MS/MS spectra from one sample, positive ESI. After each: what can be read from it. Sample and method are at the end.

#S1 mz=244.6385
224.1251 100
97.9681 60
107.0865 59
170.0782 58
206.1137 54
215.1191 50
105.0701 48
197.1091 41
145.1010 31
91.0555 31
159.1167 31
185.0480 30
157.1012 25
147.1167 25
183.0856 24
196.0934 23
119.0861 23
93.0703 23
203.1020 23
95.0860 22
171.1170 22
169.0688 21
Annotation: No confident formula. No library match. tR 342 s.

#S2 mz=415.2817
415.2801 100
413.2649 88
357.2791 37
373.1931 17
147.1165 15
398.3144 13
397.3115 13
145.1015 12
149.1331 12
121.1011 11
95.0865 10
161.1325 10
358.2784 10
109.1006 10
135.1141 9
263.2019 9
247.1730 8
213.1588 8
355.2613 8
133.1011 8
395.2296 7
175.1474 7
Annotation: Ion formula C24H40NaO4+; adduct and structure open. tR 392 s.

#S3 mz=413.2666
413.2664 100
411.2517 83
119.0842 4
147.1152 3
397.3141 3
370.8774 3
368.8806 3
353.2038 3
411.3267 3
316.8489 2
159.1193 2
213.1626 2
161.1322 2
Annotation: Tentative composition C24H38NaO4+. This scan alone may not settle the call. tR 377 s.

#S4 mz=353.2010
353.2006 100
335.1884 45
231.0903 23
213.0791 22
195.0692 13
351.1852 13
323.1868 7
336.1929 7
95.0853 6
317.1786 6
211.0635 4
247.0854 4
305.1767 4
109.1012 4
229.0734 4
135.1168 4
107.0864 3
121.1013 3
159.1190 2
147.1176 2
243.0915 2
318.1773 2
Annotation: Small ions: 147.1176 C11H15+, 135.1168 C10H15+, 121.1013 C9H13+, 109.1012 C8H13+, 95.0853 C7H11+. No confident formula. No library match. tR 361 s.

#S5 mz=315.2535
95.0863 100 C7H11+
109.1017 74 C8H13+
81.0708 66 C6H9+
135.1172 41 C10H15+ (C8H20O4 lost)
121.1016 41 C9H13+ (C9H22O4 lost)
107.0861 35 C8H11+
93.0706 31 C7H9+
123.1171 26 C9H15+ (C9H20O4 lost)
155.1069 23 C9H15O2+ (C9H20O2 lost)
147.1170 23 C11H15+ (C7H20O4 lost)
161.1327 21 C12H17+ (C6H18O4 lost)
133.1013 20 C10H13+ (C8H22O4 lost)
79.0554 20
261.2215 20 C18H29O+ (3 H2O lost)
119.0862 19 C9H11+ (C9H24O4 lost)
145.1013 18 C11H13+ (C7H22O4 lost)
279.2322 18 C18H31O2+ (2 H2O lost)
67.0560 17
131.0859 16 C10H11+ (C8H24O4 lost)
149.1327 16 C11H17+ (C7H18O4 lost)
159.1174 14 C12H15+ (C6H20O4 lost)
105.0705 13 C8H9+
Annotation: C18H35O4+; most likely C18H34O4 as [M+H]+. No structure assigned. (p = 0.90). tR 361 s.
Ranked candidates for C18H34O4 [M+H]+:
18-hydroxy-(9,10)-epoxy-octadecanoate, O=C(O)CCCCCCCC1OC1CCCCCCCCO 11%
none of these 89%

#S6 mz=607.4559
607.4538 100 C34H64NaO7+ precursor
337.2341 29 C18H34NaO4+
165.0920 9 C10H13O2+
338.2403 5
306.0769 4
288.0697 3
293.2073 3
355.2317 3
605.4142 2
Annotation: Tentative composition C34H64NaO7+. tR 469 s.

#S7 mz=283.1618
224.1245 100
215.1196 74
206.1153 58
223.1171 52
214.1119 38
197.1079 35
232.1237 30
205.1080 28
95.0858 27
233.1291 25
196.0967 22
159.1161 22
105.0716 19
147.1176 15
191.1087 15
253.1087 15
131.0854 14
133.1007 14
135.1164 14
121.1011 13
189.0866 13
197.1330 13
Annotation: Small ions: 95.0858 C7H11+. No confident formula. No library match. tR 332 s.

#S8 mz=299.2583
95.0860 100 C7H11+
109.1017 68 C8H13+ (C10H22O3 lost)
81.0708 64 C6H9+
83.0863 49 C6H11+
133.1013 48 C10H13+ (C8H22O3 lost)
93.0705 46 C7H9+
97.1019 45 C7H13+
121.1012 43 C9H13+ (C9H22O3 lost)
147.1168 41 C11H15+ (C7H20O3 lost)
107.0857 39 C8H11+ (C10H24O3 lost)
119.0854 39 C9H11+ (C9H24O3 lost)
149.1323 37 C11H17+ (C7H18O3 lost)
135.1170 35 C10H15+ (C8H20O3 lost)
123.1170 28 C9H15+ (C9H20O3 lost)
161.1333 26 C12H17+ (C6H18O3 lost)
105.0704 26 C8H9+ (C10H26O3 lost)
79.0561 25
69.0714 22
175.1487 20
163.1488 20 C12H19+ (C6H16O3 lost)
91.0546 20 C7H7+
97.0648 15 C6H9O+
Annotation: C18H35O3+; most likely C18H34O3 as [M+H]+. No structure assigned. (p = 0.78). tR 424 s.
Ranked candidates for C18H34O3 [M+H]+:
FA 18:1+1O, CCCCCCCCC1OC1CCCCCCCC(=O)O 30%
10-Oxooctadecanoic acid, CCCCCCCCC(=O)CCCCCCCCC(=O)O 5%
12-Oxooctadecanoic acid, CCCCCCC(=O)CCCCCCCCCCC(=O)O 4%
none of these 61%

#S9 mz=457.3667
413.2662 100
414.2683 52
189.1622 45
175.1469 40
161.1336 35 C12H17+
205.1606 33
145.1006 32 C11H13+
119.0857 31 C9H11+
201.1639 31 C15H21+
147.1172 30 C11H15+
107.0856 27 C8H11+
135.1170 27 C10H15+
133.1016 26 C10H13+
159.1175 25 C12H15+
149.1321 24 C11H17+
173.1324 24 C13H17+
191.1785 24
187.1456 21
215.1799 20 C16H23+
219.1743 19 C15H23O+
203.1793 18 C15H23+
105.0708 16 C8H9+
Annotation: C30H49O3+; most likely C30H48O3 as [M+H]+. No structure assigned. (p = 0.74). tR 374 s.

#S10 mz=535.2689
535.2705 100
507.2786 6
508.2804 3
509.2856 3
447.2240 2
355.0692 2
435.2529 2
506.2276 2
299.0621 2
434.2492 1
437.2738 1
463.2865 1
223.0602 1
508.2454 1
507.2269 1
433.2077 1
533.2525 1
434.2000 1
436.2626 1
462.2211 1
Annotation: Reads as siloxane background ion. This scan alone may not settle the call. (p = 0.92). tR 526 s.

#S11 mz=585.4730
279.2317 100 C18H31O2+
261.2212 26 C18H29O+
561.3471 26
297.2431 21 C18H33O3+
280.2354 20
95.0855 13 C7H11+
109.1016 13 C8H13+
253.2175 11 C16H29O2+
567.4615 10 C34H63O6+ (H2O lost)
135.1166 9 C10H15+
123.1168 9 C9H15+
217.1954 8 C16H25+
562.3516 8
161.1333 8 C12H17+
235.2073 7
243.2104 7 C18H27+
262.2228 7
121.1017 6 C9H13+
147.1183 6
179.1428 6 C12H19O+
139.1116 5 C9H15O+
137.1317 5 C10H17+
Annotation: Tentative composition C34H65O7+. tR 463 s.

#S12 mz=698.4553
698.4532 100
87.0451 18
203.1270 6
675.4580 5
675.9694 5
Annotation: Reads as siloxane background ion. This scan alone may not settle the call. (p = 0.93). tR 586 s.

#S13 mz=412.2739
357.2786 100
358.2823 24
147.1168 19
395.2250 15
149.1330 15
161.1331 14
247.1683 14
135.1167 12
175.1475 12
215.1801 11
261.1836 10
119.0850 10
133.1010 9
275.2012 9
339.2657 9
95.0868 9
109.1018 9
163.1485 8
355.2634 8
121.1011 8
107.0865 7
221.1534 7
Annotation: Small ions: 163.1485 C12H19+, 161.1331 C12H17+, 149.1330 C11H17+, 147.1168 C11H15+, 135.1167 C10H15+, 133.1010 C10H13+, 121.1011 C9H13+, 119.0850 C9H11+, 109.1018 C8H13+. No confident formula. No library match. tR 386 s.

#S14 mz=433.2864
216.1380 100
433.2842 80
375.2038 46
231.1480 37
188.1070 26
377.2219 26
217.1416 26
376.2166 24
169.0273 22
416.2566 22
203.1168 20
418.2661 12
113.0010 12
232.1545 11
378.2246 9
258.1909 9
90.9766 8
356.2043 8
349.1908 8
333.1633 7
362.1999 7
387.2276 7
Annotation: Tentative composition C28H37N2O2+. This scan alone may not settle the call. tR 544 s.

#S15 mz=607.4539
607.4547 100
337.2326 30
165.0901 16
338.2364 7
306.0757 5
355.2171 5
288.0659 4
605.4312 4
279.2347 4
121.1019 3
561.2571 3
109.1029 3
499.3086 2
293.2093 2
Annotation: Ion formula C34H64NaO7+; adduct and structure open. This scan alone may not settle the call. tR 467 s.

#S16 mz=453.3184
453.3183 100 C24H46NaO6+ precursor
115.0370 13 C3H8NaO3+
337.2060 7
355.2150 4
361.2697 3
203.1775 2
147.1173 2 C11H15+
109.1015 2 C8H13+
189.1633 2 C14H21+
201.1653 2
215.1777 2
235.1423 2
362.2773 2
133.1013 1 C10H13+
145.0976 1
177.1659 1
121.1020 1 C9H13+
187.1451 1
107.0871 1
Annotation: C24H46NaO6+; most likely C24H46O6 as [M+Na]+. No structure assigned. This scan alone may not settle the call. (p = 0.88). tR 432 s.

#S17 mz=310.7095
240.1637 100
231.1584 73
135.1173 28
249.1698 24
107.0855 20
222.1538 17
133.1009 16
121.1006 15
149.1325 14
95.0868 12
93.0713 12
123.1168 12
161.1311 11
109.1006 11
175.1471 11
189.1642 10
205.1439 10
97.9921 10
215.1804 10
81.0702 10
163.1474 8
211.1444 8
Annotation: Small ions: 109.1006 C8H13+, 107.0855 C8H11+, 81.0702 C6H9+. No confident formula. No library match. tR 459 s.

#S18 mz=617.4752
319.2247 100 C18H32NaO3+
321.2407 66 C18H34NaO3+
617.4772 40 C36H66NaO6+ precursor
540.0087 27
320.2296 20
558.0157 16
322.2456 16
477.9931 13
615.4570 8
455.9907 7
393.9720 5
475.9958 5
351.9586 4
415.9693 3
331.9556 3
125.9900 3
457.9761 3
614.4547 3
413.9742 2
329.9560 2
168.0035 2
Annotation: Tentative composition C36H66NaO6+. This scan alone may not settle the call. (p = 0.75). tR 535 s.

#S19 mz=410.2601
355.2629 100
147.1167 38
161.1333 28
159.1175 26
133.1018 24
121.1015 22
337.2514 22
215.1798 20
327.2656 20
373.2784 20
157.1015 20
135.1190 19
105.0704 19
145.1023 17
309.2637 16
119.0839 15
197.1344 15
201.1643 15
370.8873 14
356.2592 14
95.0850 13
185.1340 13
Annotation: Small ions: 161.1333 C12H17+, 159.1175 C12H15+, 157.1015 C12H13+, 147.1167 C11H15+, 133.1018 C10H13+, 121.1015 C9H13+, 105.0704 C8H9+, 95.0850 C7H11+. No confident formula. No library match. tR 355 s.

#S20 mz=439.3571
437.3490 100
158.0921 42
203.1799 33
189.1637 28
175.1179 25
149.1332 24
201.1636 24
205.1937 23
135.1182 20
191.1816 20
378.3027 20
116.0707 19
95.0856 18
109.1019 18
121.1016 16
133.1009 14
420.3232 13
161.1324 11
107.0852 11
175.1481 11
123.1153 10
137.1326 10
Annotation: Ion formula C30H47O2+; adduct and structure open. tR 393 s.

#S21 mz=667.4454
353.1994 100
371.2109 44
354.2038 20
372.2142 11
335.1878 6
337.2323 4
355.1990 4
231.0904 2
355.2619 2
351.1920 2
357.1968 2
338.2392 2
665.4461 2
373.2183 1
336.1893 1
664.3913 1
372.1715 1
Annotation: Tentative formulas, best first: C36H64N2O7P+ (score 0.15, explains 92%). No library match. tR 365 s.

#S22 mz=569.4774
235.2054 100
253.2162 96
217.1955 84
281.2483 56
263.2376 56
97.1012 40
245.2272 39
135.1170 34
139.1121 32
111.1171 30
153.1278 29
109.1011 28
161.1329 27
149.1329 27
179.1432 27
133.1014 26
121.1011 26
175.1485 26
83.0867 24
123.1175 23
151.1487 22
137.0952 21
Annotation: Tentative formulas, best first: C34H65O6+ (score 0.87, explains 96%). The first would be C34H64O6 as [M+H]+. Under C34H65O6+: peaks explained: 281.2483 C18H33O2+, 263.2376 C18H31O+, 253.2162 C16H29O2+, 245.2272 C18H29+, 235.2054 C16H27O+, 217.1955 C16H25+, 179.1432 C12H19O+, 175.1485 C13H19+, 161.1329 C12H17+, 153.1278 C10H17O+, 151.1487 C11H19+, 149.1329 C11H17+, 139.1121 C9H15O+, 135.1170 C10H15+, 133.1014 C10H13+, 123.1175 C9H15+, 121.1011 C9H13+, 111.1171 C8H15+, 109.1011 C8H13+, 97.1012 C7H13+. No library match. tR 513 s.

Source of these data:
Source: Mus musculus
Acquired on: maXis
Preparation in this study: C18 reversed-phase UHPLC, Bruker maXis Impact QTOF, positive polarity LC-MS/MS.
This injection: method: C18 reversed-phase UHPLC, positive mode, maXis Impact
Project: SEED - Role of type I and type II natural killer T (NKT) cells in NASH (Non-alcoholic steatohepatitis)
